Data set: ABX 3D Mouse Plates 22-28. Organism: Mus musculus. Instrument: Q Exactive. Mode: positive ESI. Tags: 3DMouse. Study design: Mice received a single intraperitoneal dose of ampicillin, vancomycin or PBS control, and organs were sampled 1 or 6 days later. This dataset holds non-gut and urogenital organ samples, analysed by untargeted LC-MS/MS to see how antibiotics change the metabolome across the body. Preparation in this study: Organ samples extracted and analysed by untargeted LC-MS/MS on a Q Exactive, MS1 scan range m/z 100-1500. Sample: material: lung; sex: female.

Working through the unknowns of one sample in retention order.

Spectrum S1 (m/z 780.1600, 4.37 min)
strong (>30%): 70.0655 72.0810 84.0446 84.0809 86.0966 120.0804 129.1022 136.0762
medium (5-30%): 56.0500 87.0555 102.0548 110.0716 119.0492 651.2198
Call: Low-mass fragments fit 136.0762 C8H10NO+, 129.1022 C6H13N2O+, 120.0804 C8H10N+, 102.0548 C4H8NO2+, 87.0555 C3H7N2O+, 86.0966 C5H12N+, 84.0809 C5H10N+, 84.0446 C4H6NO+, 72.0810 C4H10N+, 70.0655 C4H8N+, 56.0500 C3H6N+.

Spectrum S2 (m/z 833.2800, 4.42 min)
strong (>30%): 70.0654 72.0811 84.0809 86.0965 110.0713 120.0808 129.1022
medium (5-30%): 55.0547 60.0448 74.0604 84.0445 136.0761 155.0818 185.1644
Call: Low-mass fragments fit 155.0818 C7H11N2O2+, 136.0761 C8H10NO+, 129.1022 C6H13N2O+, 120.0808 C8H10N+, 110.0713 C5H8N3+, 86.0965 C5H12N+, 84.0809 C5H10N+, 84.0445 C4H6NO+, 74.0604 C3H8NO+, 72.0811 C4H10N+, 70.0654 C4H8N+, 60.0448 C2H6NO+, 55.0547 C4H7+.

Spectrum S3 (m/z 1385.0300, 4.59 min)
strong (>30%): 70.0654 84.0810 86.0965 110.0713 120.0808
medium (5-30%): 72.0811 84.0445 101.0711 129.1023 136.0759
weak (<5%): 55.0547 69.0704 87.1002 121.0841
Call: Low-mass fragments fit 136.0759 C8H10NO+, 129.1023 C6H13N2O+, 120.0808 C8H10N+, 110.0713 C5H8N3+, 101.0711 C4H9N2O+, 86.0965 C5H12N+, 84.0810 C5H10N+, 84.0445 C4H6NO+, 72.0811 C4H10N+, 70.0654 C4H8N+.

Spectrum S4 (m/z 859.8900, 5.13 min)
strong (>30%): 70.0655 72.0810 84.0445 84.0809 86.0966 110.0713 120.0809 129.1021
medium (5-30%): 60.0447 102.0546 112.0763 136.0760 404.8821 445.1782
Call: Low-mass fragments fit 136.0760 C8H10NO+, 129.1021 C6H13N2O+, 120.0809 C8H10N+, 112.0763 C6H10NO+, 110.0713 C5H8N3+, 102.0546 C4H8NO2+, 86.0966 C5H12N+, 84.0809 C5H10N+, 84.0445 C4H6NO+, 72.0810 C4H10N+, 70.0655 C4H8N+, 60.0447 C2H6NO+.

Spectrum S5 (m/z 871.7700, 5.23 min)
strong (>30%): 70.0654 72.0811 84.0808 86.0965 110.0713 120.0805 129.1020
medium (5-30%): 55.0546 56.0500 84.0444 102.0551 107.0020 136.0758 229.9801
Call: Low-mass fragments fit 136.0758 C8H10NO+, 129.1020 C6H13N2O+, 120.0805 C8H10N+, 110.0713 C5H8N3+, 102.0551 C4H8NO2+, 86.0965 C5H12N+, 84.0808 C5H10N+, 84.0444 C4H6NO+, 72.0811 C4H10N+, 70.0654 C4H8N+, 56.0500 C3H6N+, 55.0546 C4H7+.

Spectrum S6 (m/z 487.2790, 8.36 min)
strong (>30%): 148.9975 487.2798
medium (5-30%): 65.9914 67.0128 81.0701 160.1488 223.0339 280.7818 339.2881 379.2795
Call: Tentatively CCCCCCCCC=CCCCCCCCC(=O)OCC(O)COP(=O)(O)OCC or a related isomer (C23H45O7P, [M+Na]+).
Possible structures for C23H45O7P [M+Na]+ (probability): CCCCCCCCC=CCCCCCCCC(=O)OCC(O)COP(=O)(OC)OC (0.30); CCCCCCCCC=CCCCCCCCC(=O)OCC(O)COP(=O)(O)OCC (0.25); CCCCCCCCC=CCCCCCCCC(=O)OC(CO)COP(=O)(OC)OC (in silico) (0.04); something else (0.41)
Peak assignments: 487.2798 precursor; 223.0339 C5H13NaO6P+; 148.9975 C2H7NaO4P+; 81.0701 C6H9+
